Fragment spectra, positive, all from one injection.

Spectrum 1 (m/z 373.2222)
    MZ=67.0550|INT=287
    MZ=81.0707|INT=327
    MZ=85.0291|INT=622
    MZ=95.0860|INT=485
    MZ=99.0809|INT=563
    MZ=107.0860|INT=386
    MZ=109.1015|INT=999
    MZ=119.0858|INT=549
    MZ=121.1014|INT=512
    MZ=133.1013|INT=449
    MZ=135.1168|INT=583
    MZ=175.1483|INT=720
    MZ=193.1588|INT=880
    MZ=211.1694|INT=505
Precursor loses C6H10O5 to 211.1694, C6H12O6 to 193.1588. Small ions: 135.1168 C10H15+, 133.1013 C10H13+, 121.1014 C9H13+, 119.0858 C9H11+, 109.1015 C8H13+, 107.0860 C8H11+, 99.0809 C6H11O+, 95.0860 C7H11+, 85.0291 C4H5O2+. Formula: undetermined. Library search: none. CE 27.5.

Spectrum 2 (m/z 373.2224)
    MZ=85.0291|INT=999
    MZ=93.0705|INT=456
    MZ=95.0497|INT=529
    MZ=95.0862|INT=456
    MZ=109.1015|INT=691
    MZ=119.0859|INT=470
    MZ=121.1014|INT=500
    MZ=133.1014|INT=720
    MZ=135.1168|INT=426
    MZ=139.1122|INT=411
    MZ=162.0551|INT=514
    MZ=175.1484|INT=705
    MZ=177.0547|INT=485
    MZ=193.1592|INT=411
Precursor loses C6H12O6 to 193.1592. Small ions: 139.1122 C9H15O+, 135.1168 C10H15+, 133.1014 C10H13+, 121.1014 C9H13+, 119.0859 C9H11+, 109.1015 C8H13+, 95.0862 C7H11+, 95.0497 C6H7O+, 93.0705 C7H9+, 85.0291 C4H5O2+. Formula: undetermined. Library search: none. CE 27.5.

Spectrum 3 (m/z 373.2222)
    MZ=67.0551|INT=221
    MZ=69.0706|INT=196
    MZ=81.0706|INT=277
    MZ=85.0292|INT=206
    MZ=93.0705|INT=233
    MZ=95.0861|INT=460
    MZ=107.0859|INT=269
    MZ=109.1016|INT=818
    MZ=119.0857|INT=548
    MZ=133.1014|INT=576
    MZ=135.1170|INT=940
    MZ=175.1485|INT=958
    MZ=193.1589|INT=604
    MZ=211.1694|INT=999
Ion C19H33O7+, likely [M+H]+ of C19H32O7; structure open. CE 27.5.
Chance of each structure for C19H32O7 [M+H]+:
CC1=CC(=O)CC(C)(C)C1CCC(C)OC1OC(CO)C(O)C(O)C1O 0.12
something else 0.88
Fragment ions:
67.0551 C5H7+
69.0706 C5H9+
81.0706 C6H9+
85.0292 C4H5O2+
93.0705 C7H9+
95.0861 C7H11+
107.0859 C8H11+
109.1016 C8H13+
119.0857 C9H11+
133.1014 C10H13+
135.1170 C10H15+
175.1485 C13H19+ loss of C6H14O7
193.1589 C13H21O+ loss of C6H12O6
211.1694 C13H23O2+ loss of C6H10O5

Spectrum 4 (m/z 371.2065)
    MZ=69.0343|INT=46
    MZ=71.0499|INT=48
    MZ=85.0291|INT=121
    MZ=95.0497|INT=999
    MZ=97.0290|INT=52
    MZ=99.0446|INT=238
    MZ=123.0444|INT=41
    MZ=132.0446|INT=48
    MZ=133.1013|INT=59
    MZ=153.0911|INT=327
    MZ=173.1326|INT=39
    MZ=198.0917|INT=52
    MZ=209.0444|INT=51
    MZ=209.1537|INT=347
Ion C19H31O7+, likely [M+H]+ of C19H30O7; structure open. CE 27.5.
Fragment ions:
69.0343 C4H5O+
71.0499 C4H7O+
85.0291 C4H5O2+
95.0497 C6H7O+
97.0290 C5H5O2+
99.0446 C5H7O2+
123.0444 C7H7O2+
133.1013 C10H13+
153.0911 C9H13O2+
209.1537 C13H21O2+ loss of C6H10O5

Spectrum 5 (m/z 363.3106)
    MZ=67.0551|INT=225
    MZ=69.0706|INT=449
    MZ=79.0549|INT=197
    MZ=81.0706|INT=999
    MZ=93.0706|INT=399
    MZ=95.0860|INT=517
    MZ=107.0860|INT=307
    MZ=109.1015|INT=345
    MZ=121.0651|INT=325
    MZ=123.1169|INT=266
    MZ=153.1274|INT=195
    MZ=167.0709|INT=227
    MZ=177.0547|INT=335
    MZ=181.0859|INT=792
Ion C20H43O5+, likely [M+H]+ of C20H42O5; structure open. CE 27.5.
Fragment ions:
67.0551 C5H7+
69.0706 C5H9+
79.0549 C6H7+
81.0706 C6H9+
93.0706 C7H9+
95.0860 C7H11+
107.0860 C8H11+
109.1015 C8H13+
121.0651 C8H9O+
123.1169 C9H15+
153.1274 C10H17O+

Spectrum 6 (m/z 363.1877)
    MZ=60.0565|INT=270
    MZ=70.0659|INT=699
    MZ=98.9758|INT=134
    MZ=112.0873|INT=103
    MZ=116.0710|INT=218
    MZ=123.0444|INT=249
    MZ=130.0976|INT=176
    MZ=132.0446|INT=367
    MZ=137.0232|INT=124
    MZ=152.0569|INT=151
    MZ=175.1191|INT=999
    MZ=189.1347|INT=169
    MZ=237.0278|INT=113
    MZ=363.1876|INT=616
Small ions: 137.0232 C7H5O3+, 130.0976 C5H12N3O+, 123.0444 C7H7O2+, 116.0710 C5H10NO2+, 112.0873 C5H10N3+. Formula: undetermined. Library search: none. CE 27.5.

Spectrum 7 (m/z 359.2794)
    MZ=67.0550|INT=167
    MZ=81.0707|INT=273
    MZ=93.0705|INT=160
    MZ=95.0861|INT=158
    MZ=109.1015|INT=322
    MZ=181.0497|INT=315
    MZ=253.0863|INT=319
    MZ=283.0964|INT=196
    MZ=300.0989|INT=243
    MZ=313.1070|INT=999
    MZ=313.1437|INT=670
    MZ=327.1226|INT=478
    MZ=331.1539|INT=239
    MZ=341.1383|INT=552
Small ions: 109.1015 C8H13+, 95.0861 C7H11+, 93.0705 C7H9+. Formula: undetermined. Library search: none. CE 27.5.

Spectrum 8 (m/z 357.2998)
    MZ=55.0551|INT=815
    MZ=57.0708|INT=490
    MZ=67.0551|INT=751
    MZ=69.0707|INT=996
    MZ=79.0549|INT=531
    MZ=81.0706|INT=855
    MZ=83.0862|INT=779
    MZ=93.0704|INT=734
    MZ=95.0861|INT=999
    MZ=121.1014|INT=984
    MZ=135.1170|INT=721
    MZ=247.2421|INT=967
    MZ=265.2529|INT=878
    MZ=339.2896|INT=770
A weak lead: MG 18:1, C21H40O4, [M+H]+. CE 27.5.
Fragment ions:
55.0551 C4H7+
57.0708 C4H9+
67.0551 C5H7+
69.0707 C5H9+
79.0549 C6H7+
81.0706 C6H9+
83.0862 C6H11+
93.0704 C7H9+
95.0861 C7H11+
121.1014 C9H13+
135.1170 C10H15+
247.2421 C18H31+ loss of C3H10O4
265.2529 C18H33O+ loss of C3H8O3
339.2896 C21H39O3+ loss of H2O

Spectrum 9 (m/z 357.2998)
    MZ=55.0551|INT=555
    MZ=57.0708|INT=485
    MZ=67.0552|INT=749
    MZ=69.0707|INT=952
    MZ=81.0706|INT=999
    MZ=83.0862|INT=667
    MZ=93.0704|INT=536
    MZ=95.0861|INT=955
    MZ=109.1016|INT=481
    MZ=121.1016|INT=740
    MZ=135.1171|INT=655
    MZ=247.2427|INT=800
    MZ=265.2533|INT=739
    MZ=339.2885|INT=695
A weak lead: MG 18:1, C21H40O4, [M+H]+. CE 27.5.
Fragment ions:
55.0551 C4H7+
57.0708 C4H9+
67.0552 C5H7+
69.0707 C5H9+
81.0706 C6H9+
83.0862 C6H11+
93.0704 C7H9+
95.0861 C7H11+
109.1016 C8H13+
121.1016 C9H13+
135.1171 C10H15+
247.2427 C18H31+ loss of C3H10O4
265.2533 C18H33O+ loss of C3H8O3

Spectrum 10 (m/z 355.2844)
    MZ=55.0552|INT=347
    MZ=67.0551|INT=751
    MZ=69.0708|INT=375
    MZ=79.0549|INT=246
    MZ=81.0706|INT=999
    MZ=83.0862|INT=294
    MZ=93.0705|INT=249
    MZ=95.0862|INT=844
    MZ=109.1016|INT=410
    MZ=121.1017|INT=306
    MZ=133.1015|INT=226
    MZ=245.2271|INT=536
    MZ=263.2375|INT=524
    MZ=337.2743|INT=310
Ion C21H39O4+, likely [M+H]+ of C21H38O4; structure open. CE 27.5.
Fragment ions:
55.0552 C4H7+
67.0551 C5H7+
69.0708 C5H9+
79.0549 C6H7+
81.0706 C6H9+
83.0862 C6H11+
93.0705 C7H9+
95.0862 C7H11+
109.1016 C8H13+
121.1017 C9H13+
133.1015 C10H13+
245.2271 C18H29+ loss of C3H10O4
263.2375 C18H31O+ loss of C3H8O3
337.2743 C21H37O3+ loss of H2O

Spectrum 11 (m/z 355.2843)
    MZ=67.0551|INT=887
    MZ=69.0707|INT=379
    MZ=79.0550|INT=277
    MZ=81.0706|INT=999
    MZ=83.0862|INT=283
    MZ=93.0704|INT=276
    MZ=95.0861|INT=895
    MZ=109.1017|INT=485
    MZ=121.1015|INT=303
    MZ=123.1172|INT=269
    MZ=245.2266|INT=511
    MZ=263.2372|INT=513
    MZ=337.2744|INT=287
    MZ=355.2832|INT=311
Ion C21H39O4+, likely [M+H]+ of C21H38O4; structure open. CE 27.5.
Fragment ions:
67.0551 C5H7+
69.0707 C5H9+
79.0550 C6H7+
81.0706 C6H9+
83.0862 C6H11+
93.0704 C7H9+
95.0861 C7H11+
109.1017 C8H13+
121.1015 C9H13+
123.1172 C9H15+
245.2266 C18H29+ loss of C3H10O4
263.2372 C18H31O+ loss of C3H8O3
337.2744 C21H37O3+ loss of H2O
355.2832 precursor

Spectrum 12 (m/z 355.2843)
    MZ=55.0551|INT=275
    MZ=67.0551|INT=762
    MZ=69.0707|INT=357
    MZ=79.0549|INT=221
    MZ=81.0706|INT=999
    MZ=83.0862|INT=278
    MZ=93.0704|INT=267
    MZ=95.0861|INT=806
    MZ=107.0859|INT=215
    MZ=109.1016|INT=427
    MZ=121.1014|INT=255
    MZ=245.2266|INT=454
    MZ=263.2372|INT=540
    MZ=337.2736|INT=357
Ion C21H39O4+, likely [M+H]+ of C21H38O4; structure open. CE 27.5.
Fragment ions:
55.0551 C4H7+
67.0551 C5H7+
69.0707 C5H9+
79.0549 C6H7+
81.0706 C6H9+
83.0862 C6H11+
93.0704 C7H9+
95.0861 C7H11+
107.0859 C8H11+
109.1016 C8H13+
121.1014 C9H13+
245.2266 C18H29+ loss of C3H10O4
263.2372 C18H31O+ loss of C3H8O3
337.2736 C21H37O3+ loss of H2O

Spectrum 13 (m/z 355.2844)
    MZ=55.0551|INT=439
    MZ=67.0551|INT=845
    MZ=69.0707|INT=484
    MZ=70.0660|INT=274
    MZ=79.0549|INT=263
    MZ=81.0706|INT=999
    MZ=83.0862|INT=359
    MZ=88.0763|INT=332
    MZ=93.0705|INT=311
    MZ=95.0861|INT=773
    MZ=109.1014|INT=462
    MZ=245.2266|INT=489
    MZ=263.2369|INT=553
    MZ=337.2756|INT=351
Precursor loses H2O to 337.2756. Small ions: 109.1014 C8H13+, 95.0861 C7H11+, 93.0705 C7H9+, 88.0763 C4H10NO+, 83.0862 C6H11+, 81.0706 C6H9+, 79.0549 C6H7+. Formula: undetermined. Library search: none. CE 27.5.

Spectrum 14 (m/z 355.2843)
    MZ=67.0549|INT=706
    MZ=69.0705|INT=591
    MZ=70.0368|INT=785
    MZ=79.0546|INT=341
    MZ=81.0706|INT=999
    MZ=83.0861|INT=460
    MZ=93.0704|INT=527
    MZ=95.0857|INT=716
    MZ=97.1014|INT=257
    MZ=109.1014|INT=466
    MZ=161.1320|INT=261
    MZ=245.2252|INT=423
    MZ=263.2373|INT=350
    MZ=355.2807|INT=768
Small ions: 109.1014 C8H13+, 97.1014 C7H13+, 95.0857 C7H11+, 93.0704 C7H9+, 83.0861 C6H11+, 81.0706 C6H9+, 79.0546 C6H7+, 69.0705 C5H9+, 67.0549 C5H7+. Formula: undetermined. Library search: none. CE 27.5.

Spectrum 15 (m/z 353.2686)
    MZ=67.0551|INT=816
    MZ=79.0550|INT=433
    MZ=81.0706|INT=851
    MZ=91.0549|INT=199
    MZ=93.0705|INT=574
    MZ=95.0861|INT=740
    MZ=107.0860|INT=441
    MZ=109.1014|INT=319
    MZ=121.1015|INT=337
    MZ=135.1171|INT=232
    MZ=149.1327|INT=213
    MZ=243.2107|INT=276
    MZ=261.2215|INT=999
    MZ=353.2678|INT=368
A weak lead: MG 18:3, C21H36O4, [M+H]+. CE 27.5.
Fragment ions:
67.0551 C5H7+
79.0550 C6H7+
81.0706 C6H9+
91.0549 C7H7+
93.0705 C7H9+
95.0861 C7H11+
107.0860 C8H11+
109.1014 C8H13+
121.1015 C9H13+
135.1171 C10H15+
149.1327 C11H17+
243.2107 C18H27+ loss of C3H10O4
261.2215 C18H29O+ loss of C3H8O3
353.2678 precursor

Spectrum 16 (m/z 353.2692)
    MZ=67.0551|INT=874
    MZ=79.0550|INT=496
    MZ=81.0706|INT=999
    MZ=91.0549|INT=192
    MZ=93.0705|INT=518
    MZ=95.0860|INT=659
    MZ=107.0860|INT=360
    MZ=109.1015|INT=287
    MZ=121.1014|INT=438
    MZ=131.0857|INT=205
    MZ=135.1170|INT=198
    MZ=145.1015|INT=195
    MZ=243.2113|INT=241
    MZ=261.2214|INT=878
A weak lead: MG 18:3, C21H36O4, [M+H]+. CE 27.5.
Fragment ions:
67.0551 C5H7+
79.0550 C6H7+
81.0706 C6H9+
91.0549 C7H7+
93.0705 C7H9+
95.0860 C7H11+
107.0860 C8H11+
109.1015 C8H13+
121.1014 C9H13+
131.0857 C10H11+
135.1170 C10H15+
145.1015 C11H13+
243.2113 C18H27+ loss of C3H10O4
261.2214 C18H29O+ loss of C3H8O3

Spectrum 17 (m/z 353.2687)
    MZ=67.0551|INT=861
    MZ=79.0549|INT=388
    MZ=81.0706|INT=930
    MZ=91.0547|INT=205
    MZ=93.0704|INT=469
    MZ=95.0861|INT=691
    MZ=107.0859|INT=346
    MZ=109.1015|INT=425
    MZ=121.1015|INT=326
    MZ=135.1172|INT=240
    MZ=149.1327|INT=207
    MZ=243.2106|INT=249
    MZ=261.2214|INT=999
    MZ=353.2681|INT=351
A weak lead: MG 18:3, C21H36O4, [M+H]+. CE 27.5.
Fragment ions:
67.0551 C5H7+
79.0549 C6H7+
81.0706 C6H9+
91.0547 C7H7+
93.0704 C7H9+
95.0861 C7H11+
107.0859 C8H11+
109.1015 C8H13+
121.1015 C9H13+
135.1172 C10H15+
149.1327 C11H17+
243.2106 C18H27+ loss of C3H10O4
261.2214 C18H29O+ loss of C3H8O3
353.2681 precursor

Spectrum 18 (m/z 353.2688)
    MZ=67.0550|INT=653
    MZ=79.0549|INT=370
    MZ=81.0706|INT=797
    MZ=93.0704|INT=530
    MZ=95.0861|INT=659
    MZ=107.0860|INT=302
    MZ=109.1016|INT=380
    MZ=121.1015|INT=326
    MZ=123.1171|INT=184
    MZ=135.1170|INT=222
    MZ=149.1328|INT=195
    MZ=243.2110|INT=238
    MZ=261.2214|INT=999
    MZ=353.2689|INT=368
A weak lead: MG 18:3, C21H36O4, [M+H]+. CE 27.5.
Fragment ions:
67.0550 C5H7+
79.0549 C6H7+
81.0706 C6H9+
93.0704 C7H9+
95.0861 C7H11+
107.0860 C8H11+
109.1016 C8H13+
121.1015 C9H13+
123.1171 C9H15+
135.1170 C10H15+
149.1328 C11H17+
243.2110 C18H27+ loss of C3H10O4
261.2214 C18H29O+ loss of C3H8O3
353.2689 precursor

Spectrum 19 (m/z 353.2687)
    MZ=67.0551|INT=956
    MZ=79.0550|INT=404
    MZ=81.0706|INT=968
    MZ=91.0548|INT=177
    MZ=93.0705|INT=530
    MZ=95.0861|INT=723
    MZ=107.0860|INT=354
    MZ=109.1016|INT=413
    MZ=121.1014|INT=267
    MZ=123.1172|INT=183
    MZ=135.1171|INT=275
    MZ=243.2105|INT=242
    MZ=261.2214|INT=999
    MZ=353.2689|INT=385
A weak lead: MG 18:3, C21H36O4, [M+H]+. CE 27.5.
Fragment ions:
67.0551 C5H7+
79.0550 C6H7+
81.0706 C6H9+
91.0548 C7H7+
93.0705 C7H9+
95.0861 C7H11+
107.0860 C8H11+
109.1016 C8H13+
121.1014 C9H13+
123.1172 C9H15+
135.1171 C10H15+
243.2105 C18H27+ loss of C3H10O4
261.2214 C18H29O+ loss of C3H8O3
353.2689 precursor

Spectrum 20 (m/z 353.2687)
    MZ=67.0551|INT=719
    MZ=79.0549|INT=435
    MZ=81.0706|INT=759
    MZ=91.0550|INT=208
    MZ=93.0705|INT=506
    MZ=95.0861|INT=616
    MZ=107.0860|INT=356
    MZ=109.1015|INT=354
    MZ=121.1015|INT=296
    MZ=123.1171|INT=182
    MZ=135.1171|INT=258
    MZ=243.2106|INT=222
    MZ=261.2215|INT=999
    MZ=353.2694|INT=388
A weak lead: MG 18:3, C21H36O4, [M+H]+. CE 27.5.
Fragment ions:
67.0551 C5H7+
79.0549 C6H7+
81.0706 C6H9+
91.0550 C7H7+
93.0705 C7H9+
95.0861 C7H11+
107.0860 C8H11+
109.1015 C8H13+
121.1015 C9H13+
123.1171 C9H15+
135.1171 C10H15+
243.2106 C18H27+ loss of C3H10O4
261.2215 C18H29O+ loss of C3H8O3
353.2694 precursor

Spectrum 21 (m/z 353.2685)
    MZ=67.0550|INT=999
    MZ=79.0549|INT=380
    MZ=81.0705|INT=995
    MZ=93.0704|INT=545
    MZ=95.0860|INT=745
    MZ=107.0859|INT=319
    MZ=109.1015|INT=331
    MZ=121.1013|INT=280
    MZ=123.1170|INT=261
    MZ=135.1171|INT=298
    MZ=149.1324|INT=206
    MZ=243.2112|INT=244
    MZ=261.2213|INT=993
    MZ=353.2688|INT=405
A weak lead: MG 18:3, C21H36O4, [M+H]+. CE 27.5.
Fragment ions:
67.0550 C5H7+
79.0549 C6H7+
81.0705 C6H9+
93.0704 C7H9+
95.0860 C7H11+
107.0859 C8H11+
109.1015 C8H13+
121.1013 C9H13+
123.1170 C9H15+
135.1171 C10H15+
149.1324 C11H17+
243.2112 C18H27+ loss of C3H10O4
261.2213 C18H29O+ loss of C3H8O3
353.2688 precursor

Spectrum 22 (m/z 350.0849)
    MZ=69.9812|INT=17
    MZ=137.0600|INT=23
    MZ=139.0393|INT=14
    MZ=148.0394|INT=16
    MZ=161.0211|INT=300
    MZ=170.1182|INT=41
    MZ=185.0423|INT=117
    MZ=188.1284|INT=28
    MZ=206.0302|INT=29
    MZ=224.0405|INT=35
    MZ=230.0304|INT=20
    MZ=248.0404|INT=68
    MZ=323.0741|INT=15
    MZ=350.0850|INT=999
Candidate ion formulas, none certain: C14H17NNaO8+ (score 0.46, explains 79%). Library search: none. CE 27.5.

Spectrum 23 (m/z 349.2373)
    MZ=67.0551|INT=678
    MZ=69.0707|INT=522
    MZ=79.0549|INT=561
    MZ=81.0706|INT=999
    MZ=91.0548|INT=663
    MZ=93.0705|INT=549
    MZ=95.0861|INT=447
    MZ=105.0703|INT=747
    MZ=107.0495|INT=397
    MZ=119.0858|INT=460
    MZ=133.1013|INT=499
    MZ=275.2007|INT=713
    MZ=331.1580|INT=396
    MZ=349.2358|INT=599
Candidate ion formulas, none certain: C21H33O4+ (score 0.80, explains 84%). If C21H33O4+: assigned ions: 275.2007 C18H27O2+, 133.1013 C10H13+, 119.0858 C9H11+, 107.0495 C7H7O+, 105.0703 C8H9+, 95.0861 C7H11+, 93.0705 C7H9+, 91.0548 C7H7+, 81.0706 C6H9+, 79.0549 C6H7+, 69.0707 C5H9+, 67.0551 C5H7+. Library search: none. CE 27.5.

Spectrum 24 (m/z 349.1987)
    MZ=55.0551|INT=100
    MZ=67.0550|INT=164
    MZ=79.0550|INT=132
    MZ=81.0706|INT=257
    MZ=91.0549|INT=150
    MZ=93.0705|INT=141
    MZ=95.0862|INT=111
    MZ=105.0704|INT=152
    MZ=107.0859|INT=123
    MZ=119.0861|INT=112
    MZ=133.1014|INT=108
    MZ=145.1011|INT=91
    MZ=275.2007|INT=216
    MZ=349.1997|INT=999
Ion C18H30NaO5+, likely [M+Na]+ of C18H30O5; structure open. CE 27.5.
Fragment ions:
55.0551 C4H7+
67.0550 C5H7+
79.0550 C6H7+
81.0706 C6H9+
91.0549 C7H7+
93.0705 C7H9+
95.0862 C7H11+
105.0704 C8H9+
107.0859 C8H11+
119.0861 C9H11+
133.1014 C10H13+
145.1011 C11H13+
275.2007 C18H27O2+ loss of H3NaO3
349.1997 precursor

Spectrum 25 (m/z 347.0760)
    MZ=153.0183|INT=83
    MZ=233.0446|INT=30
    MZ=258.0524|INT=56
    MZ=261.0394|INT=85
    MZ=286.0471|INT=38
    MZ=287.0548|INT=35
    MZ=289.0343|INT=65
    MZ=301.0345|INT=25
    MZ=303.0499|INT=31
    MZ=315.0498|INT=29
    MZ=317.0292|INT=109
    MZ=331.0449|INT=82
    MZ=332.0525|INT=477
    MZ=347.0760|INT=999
[M+H]+ of C17H14O8; a weak lead is Myricetin 3,4'-dimethyl ether, COc1c(O)cc(-c2oc3cc(O)cc(O)c3c(=O)c2OC)cc1O or something close to it. CE 27.5.
Fragment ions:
153.0183 C7H5O4+ loss of C10H10O4
233.0446 C12H9O5+ loss of C5H6O3
258.0524 C14H10O5+•
261.0394 C13H9O6+ loss of C4H6O2
287.0548 C15H11O6+ loss of C2H4O2
289.0343 C14H9O7+ loss of C3H6O
301.0345 C15H9O7+ loss of C2H6O
303.0499 C15H11O7+ loss of C2H4O
315.0498 C16H11O7+ loss of CH4O
317.0292 C15H9O8+ loss of C2H6
331.0449 C16H11O8+ loss of CH4
332.0525 C16H12O8+•
347.0760 precursor

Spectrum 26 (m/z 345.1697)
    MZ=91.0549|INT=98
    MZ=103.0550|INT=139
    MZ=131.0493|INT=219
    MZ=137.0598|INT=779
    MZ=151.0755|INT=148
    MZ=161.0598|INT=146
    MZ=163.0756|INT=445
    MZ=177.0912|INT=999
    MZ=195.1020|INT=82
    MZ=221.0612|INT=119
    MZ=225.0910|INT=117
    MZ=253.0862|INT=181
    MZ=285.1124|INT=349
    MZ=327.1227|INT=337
Ion C20H25O5+, likely [M+H]+ of C20H24O5; structure open. CE 27.5.
Fragment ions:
91.0549 C7H7+
103.0550 C8H7+
131.0493 C9H7O+
137.0598 C8H9O2+
151.0755 C9H11O2+ loss of C11H14O3
161.0598 C10H9O2+ loss of C10H16O3
163.0756 C10H11O2+ loss of C10H14O3
177.0912 C11H13O2+ loss of C9H12O3
195.1020 C11H15O3+ loss of C9H10O2
225.0910 C15H13O2+ loss of C5H12O3
285.1124 C17H17O4+ loss of C3H8O

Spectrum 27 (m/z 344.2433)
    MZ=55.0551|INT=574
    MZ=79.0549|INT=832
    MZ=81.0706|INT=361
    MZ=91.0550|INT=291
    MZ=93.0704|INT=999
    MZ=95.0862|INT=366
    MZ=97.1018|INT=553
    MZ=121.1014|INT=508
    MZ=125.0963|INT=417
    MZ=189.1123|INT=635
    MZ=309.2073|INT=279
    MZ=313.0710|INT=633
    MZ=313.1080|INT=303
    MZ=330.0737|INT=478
Ion C18H34NO5+, likely [M+NH4]+ of C18H30O5; structure open. CE 27.5.
Fragment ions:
55.0551 C4H7+
79.0549 C6H7+
81.0706 C6H9+
91.0550 C7H7+
93.0704 C7H9+
95.0862 C7H11+
97.1018 C7H13+
121.1014 C9H13+
125.0963 C8H13O+
189.1123 C9H17O4+ loss of C9H17NO
309.2073 C18H29O4+ loss of H2O + NH3

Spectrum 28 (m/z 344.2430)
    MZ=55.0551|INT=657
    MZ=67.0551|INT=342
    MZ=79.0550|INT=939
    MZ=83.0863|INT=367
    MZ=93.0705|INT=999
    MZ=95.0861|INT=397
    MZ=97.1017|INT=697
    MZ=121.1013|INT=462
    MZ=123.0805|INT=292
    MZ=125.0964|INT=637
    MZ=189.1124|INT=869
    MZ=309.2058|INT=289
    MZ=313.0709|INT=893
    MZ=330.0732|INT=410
Ion C18H34NO5+, likely [M+NH4]+ of C18H30O5; structure open. CE 27.5.
Fragment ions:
55.0551 C4H7+
67.0551 C5H7+
79.0550 C6H7+
83.0863 C6H11+
93.0705 C7H9+
95.0861 C7H11+
97.1017 C7H13+
121.1013 C9H13+
123.0805 C8H11O+
125.0964 C8H13O+
189.1124 C9H17O4+ loss of C9H17NO
309.2058 C18H29O4+ loss of H2O + NH3

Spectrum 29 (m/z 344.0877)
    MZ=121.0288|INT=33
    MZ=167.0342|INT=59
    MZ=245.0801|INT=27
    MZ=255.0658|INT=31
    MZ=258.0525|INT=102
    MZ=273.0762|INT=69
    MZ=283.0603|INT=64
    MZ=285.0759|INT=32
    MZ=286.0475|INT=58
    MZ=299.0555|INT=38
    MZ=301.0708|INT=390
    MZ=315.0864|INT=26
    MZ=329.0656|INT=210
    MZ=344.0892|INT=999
Best ion formula, uncertain: C16H14N3O6+. CE 27.5.
Fragment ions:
121.0288 C7H5O2+
167.0342 C8H7O4+ loss of C8H7N3O2
255.0658 C15H11O4+ loss of CH3N3O2
273.0762 C15H13O5+ loss of CHN3O
329.0656 C15H11N3O6+•
344.0892 precursor

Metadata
Study organism: Macadamia ternifolia
Mass spectrometer: Q Exactive
Title: Reference metabolome of Macadamia ternifolia, several tissues, redundant spectra removed
